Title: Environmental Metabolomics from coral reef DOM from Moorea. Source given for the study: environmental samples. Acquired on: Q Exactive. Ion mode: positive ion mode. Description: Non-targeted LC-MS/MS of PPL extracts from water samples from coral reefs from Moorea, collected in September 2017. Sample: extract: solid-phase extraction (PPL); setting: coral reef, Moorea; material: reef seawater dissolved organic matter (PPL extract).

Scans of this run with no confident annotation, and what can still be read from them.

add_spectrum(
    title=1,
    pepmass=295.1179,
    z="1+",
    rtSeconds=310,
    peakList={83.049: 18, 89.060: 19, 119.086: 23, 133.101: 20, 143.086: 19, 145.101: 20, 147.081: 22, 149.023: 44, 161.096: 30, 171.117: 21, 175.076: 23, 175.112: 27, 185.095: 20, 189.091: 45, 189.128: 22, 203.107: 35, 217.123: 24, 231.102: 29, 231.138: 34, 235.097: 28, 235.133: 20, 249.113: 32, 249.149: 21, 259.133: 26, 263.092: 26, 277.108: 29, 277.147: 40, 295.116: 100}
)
Low-mass fragments fit 149.023 C8H5O3+, 145.101 C11H13+, 143.086 C11H11+, 133.101 C10H13+, 119.086 C9H11+, 89.060 C4H9O2+, 83.049 C5H7O+. Commonly read as 149.023 (phthalate), 89.060 (polyethylene glycol unit), though other structures fit.

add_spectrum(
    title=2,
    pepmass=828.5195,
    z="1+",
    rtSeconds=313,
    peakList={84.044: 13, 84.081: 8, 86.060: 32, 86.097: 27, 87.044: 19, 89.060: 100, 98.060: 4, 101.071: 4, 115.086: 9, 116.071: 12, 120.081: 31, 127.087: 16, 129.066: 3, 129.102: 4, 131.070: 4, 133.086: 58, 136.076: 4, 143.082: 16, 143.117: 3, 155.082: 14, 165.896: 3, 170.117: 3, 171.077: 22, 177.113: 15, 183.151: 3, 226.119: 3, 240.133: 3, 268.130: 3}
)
Low-mass fragments fit 171.077 C7H11N2O3+, 143.082 C6H11N2O2+, 133.086 C6H13O3+, 120.081 C8H10N+, 89.060 C4H9O2+, 87.044 C4H7O2+, 86.097 C5H12N+, 86.060 C4H8NO+. Commonly read as 133.086 (polyethylene glycol unit), 120.081 (phenylalanine immonium), 89.060 (polyethylene glycol unit), though other structures fit.

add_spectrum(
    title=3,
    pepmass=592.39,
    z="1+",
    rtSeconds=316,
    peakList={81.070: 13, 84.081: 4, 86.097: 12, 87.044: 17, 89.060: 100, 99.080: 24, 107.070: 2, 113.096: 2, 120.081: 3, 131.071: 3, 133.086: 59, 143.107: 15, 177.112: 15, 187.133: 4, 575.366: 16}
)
Low-mass fragments fit 143.107 C8H15O2+, 133.086 C6H13O3+, 99.080 C6H11O+, 89.060 C4H9O2+, 87.044 C4H7O2+, 86.097 C5H12N+, 81.070 C6H9+. Commonly read as 133.086 (polyethylene glycol unit), 89.060 (polyethylene glycol unit), though other structures fit.

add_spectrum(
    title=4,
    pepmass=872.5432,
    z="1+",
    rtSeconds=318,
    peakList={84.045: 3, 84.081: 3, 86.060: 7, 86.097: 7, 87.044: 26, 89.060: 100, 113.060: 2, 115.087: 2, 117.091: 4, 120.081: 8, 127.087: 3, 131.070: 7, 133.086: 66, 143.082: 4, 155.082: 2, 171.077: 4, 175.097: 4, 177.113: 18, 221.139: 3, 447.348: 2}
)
Low-mass fragments fit 133.086 C6H13O3+, 131.070 C6H11O3+, 120.081 C8H10N+, 89.060 C4H9O2+, 87.044 C4H7O2+, 86.097 C5H12N+, 86.060 C4H8NO+. Commonly read as 133.086 (polyethylene glycol unit), 89.060 (polyethylene glycol unit), though other structures fit.

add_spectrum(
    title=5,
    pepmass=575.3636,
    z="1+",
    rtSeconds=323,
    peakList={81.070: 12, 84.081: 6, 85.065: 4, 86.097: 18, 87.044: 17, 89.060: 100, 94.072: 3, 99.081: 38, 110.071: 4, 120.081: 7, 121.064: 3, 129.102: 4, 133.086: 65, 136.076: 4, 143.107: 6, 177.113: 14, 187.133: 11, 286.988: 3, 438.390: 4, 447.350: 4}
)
Low-mass fragments fit 133.086 C6H13O3+, 120.081 C8H10N+, 99.081 C6H11O+, 89.060 C4H9O2+, 87.044 C4H7O2+, 86.097 C5H12N+, 84.081 C5H10N+, 81.070 C6H9+. Commonly read as 133.086 (polyethylene glycol unit), 89.060 (polyethylene glycol unit), 86.097 (leucine or isoleucine immonium), though other structures fit.

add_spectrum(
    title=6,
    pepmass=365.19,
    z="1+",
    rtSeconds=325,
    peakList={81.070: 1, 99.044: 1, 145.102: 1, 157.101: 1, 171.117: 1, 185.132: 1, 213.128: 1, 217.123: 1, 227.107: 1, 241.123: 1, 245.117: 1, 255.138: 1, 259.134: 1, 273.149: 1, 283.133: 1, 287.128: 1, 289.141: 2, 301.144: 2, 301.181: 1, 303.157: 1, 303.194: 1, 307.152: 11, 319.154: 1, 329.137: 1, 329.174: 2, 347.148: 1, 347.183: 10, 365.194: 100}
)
Low-mass fragments fit 171.117 C13H15+, 157.101 C12H13+, 145.102 C11H13+, 99.044 C5H7O2+, 81.070 C6H9+.

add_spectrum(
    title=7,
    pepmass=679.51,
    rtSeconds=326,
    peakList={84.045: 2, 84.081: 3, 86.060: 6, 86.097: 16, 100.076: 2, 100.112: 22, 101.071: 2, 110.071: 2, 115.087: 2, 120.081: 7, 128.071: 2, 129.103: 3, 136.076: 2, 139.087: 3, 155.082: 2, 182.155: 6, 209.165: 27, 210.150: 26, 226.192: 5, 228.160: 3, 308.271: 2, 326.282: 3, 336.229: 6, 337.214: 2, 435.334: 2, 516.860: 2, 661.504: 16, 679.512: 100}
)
Low-mass fragments fit 139.087 C7H11N2O+, 129.103 C6H13N2O+, 120.081 C8H10N+, 110.071 C5H8N3+, 100.112 C6H14N+, 86.097 C5H12N+, 86.060 C4H8NO+, 84.081 C5H10N+. Commonly read as 120.081 (phenylalanine immonium), 86.097 (leucine or isoleucine immonium), though other structures fit.

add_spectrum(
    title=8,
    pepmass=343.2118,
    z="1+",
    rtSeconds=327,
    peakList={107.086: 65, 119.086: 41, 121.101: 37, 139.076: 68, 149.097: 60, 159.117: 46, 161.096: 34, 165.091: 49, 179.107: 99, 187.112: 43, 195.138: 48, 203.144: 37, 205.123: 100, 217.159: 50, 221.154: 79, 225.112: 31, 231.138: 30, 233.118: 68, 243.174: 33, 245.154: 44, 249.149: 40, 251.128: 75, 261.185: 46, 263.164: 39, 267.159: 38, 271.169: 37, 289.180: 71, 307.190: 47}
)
Low-mass fragments fit 165.091 C10H13O2+, 149.097 C10H13O+, 139.076 C8H11O2+, 121.101 C9H13+, 119.086 C9H11+, 107.086 C8H11+.

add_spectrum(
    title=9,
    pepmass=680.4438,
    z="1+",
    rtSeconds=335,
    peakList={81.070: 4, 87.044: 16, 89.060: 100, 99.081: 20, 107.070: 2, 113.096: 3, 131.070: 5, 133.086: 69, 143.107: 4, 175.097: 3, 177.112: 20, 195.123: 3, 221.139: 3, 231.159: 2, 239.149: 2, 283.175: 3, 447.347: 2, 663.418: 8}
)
Low-mass fragments fit 133.086 C6H13O3+, 99.081 C6H11O+, 89.060 C4H9O2+, 87.044 C4H7O2+. Commonly read as 133.086 (polyethylene glycol unit), 89.060 (polyethylene glycol unit), though other structures fit.

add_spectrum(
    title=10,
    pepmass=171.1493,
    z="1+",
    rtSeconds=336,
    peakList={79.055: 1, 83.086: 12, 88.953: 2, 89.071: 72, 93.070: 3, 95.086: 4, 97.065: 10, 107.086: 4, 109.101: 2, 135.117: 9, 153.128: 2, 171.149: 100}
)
Low-mass fragments fit 97.065 C6H9O+, 95.086 C7H11+, 89.071 C3H9N2O+, 83.086 C6H11+.

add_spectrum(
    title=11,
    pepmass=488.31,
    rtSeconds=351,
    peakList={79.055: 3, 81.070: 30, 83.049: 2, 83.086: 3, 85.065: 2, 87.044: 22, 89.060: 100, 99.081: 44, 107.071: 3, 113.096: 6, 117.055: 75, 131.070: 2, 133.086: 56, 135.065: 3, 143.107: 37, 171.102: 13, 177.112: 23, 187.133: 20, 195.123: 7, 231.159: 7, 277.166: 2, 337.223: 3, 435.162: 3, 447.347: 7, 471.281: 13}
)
Low-mass fragments fit 171.102 C9H15O3+, 143.107 C8H15O2+, 133.086 C6H13O3+, 117.055 C5H9O3+, 99.081 C6H11O+, 89.060 C4H9O2+, 87.044 C4H7O2+, 81.070 C6H9+. Commonly read as 133.086 (polyethylene glycol unit), 89.060 (polyethylene glycol unit), though other structures fit.

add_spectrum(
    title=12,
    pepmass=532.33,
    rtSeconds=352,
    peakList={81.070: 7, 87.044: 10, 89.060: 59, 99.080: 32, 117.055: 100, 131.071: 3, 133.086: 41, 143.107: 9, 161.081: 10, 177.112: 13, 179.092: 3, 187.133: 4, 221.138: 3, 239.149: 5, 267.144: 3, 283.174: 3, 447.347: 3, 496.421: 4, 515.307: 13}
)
Low-mass fragments fit 161.081 C7H13O4+, 143.107 C8H15O2+, 133.086 C6H13O3+, 117.055 C5H9O3+, 99.080 C6H11O+, 89.060 C4H9O2+, 87.044 C4H7O2+, 81.070 C6H9+. Commonly read as 133.086 (polyethylene glycol unit), 89.060 (polyethylene glycol unit), though other structures fit.

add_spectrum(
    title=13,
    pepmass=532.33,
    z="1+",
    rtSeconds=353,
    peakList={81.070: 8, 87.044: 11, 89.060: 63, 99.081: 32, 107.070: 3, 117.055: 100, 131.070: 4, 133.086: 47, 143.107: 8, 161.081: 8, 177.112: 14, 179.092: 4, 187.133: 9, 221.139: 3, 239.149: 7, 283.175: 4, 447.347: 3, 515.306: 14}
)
Low-mass fragments fit 161.081 C7H13O4+, 143.107 C8H15O2+, 133.086 C6H13O3+, 117.055 C5H9O3+, 99.081 C6H11O+, 89.060 C4H9O2+, 87.044 C4H7O2+, 81.070 C6H9+. Commonly read as 133.086 (polyethylene glycol unit), 89.060 (polyethylene glycol unit), though other structures fit.

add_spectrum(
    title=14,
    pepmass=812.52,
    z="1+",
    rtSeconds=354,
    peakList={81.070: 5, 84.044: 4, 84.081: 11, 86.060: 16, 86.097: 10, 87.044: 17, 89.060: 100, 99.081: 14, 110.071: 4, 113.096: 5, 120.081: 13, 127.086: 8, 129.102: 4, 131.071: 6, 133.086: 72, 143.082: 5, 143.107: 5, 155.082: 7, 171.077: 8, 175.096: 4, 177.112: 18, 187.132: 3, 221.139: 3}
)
Low-mass fragments fit 133.086 C6H13O3+, 120.081 C8H10N+, 99.081 C6H11O+, 89.060 C4H9O2+, 87.044 C4H7O2+, 86.097 C5H12N+, 86.060 C4H8NO+, 84.081 C5H10N+. Commonly read as 133.086 (polyethylene glycol unit), 89.060 (polyethylene glycol unit), though other structures fit.

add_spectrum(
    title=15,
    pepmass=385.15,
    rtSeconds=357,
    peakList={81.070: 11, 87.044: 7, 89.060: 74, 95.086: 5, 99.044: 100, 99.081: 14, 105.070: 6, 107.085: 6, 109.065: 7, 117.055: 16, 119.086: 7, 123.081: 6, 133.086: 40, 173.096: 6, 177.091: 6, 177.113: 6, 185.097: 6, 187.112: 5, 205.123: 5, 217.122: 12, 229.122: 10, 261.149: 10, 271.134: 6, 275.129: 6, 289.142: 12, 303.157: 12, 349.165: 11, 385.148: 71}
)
Low-mass fragments fit 133.086 C6H13O3+, 119.086 C9H11+, 117.055 C5H9O3+, 99.081 C6H11O+, 99.044 C5H7O2+, 89.060 C4H9O2+, 87.044 C4H7O2+, 81.070 C6H9+. Commonly read as 133.086 (polyethylene glycol unit), 89.060 (polyethylene glycol unit), though other structures fit.

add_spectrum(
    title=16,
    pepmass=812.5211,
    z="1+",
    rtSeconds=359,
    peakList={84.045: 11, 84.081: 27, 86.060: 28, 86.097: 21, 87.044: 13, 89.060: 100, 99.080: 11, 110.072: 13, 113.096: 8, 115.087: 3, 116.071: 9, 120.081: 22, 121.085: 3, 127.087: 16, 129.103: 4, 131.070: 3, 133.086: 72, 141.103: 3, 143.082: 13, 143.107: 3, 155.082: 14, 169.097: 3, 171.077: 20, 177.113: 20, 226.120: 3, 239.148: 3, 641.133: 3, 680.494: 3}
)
Low-mass fragments fit 171.077 C7H11N2O3+, 133.086 C6H13O3+, 127.087 C6H11N2O+, 120.081 C8H10N+, 89.060 C4H9O2+, 86.097 C5H12N+, 86.060 C4H8NO+, 84.081 C5H10N+. Commonly read as 133.086 (polyethylene glycol unit), 120.081 (phenylalanine immonium), 89.060 (polyethylene glycol unit), though other structures fit.

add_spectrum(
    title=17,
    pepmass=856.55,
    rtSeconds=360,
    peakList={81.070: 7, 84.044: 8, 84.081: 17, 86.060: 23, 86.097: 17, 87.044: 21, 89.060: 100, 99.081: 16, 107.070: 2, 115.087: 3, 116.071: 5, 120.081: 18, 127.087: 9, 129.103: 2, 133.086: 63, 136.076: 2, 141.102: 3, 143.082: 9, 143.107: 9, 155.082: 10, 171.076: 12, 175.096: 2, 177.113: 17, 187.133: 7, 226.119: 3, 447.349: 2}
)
Low-mass fragments fit 133.086 C6H13O3+, 120.081 C8H10N+, 99.081 C6H11O+, 89.060 C4H9O2+, 87.044 C4H7O2+, 86.097 C5H12N+, 86.060 C4H8NO+, 84.081 C5H10N+. Commonly read as 133.086 (polyethylene glycol unit), 120.081 (phenylalanine immonium), 89.060 (polyethylene glycol unit), though other structures fit.

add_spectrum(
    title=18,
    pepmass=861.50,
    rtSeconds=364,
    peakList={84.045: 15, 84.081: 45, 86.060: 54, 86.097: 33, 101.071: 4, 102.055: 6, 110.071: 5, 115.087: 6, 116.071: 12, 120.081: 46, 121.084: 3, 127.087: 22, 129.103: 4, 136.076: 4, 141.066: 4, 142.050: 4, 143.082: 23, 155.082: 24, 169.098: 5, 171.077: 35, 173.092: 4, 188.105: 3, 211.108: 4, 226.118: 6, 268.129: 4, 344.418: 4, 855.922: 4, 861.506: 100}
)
Low-mass fragments fit 171.077 C7H11N2O3+, 155.082 C7H11N2O2+, 143.082 C6H11N2O2+, 127.087 C6H11N2O+, 120.081 C8H10N+, 86.097 C5H12N+, 86.060 C4H8NO+, 84.081 C5H10N+. Commonly read as 120.081 (phenylalanine immonium), 86.097 (leucine or isoleucine immonium), 84.081 (lysine or pipecolate immonium), though other structures fit.

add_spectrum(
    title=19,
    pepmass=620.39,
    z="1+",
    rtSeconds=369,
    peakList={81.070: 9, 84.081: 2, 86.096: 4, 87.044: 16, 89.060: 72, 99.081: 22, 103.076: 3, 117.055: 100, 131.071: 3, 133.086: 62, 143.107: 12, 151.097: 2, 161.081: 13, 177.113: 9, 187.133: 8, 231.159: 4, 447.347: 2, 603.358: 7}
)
Low-mass fragments fit 161.081 C7H13O4+, 143.107 C8H15O2+, 133.086 C6H13O3+, 117.055 C5H9O3+, 99.081 C6H11O+, 89.060 C4H9O2+, 87.044 C4H7O2+, 81.070 C6H9+. Commonly read as 133.086 (polyethylene glycol unit), 89.060 (polyethylene glycol unit), though other structures fit.
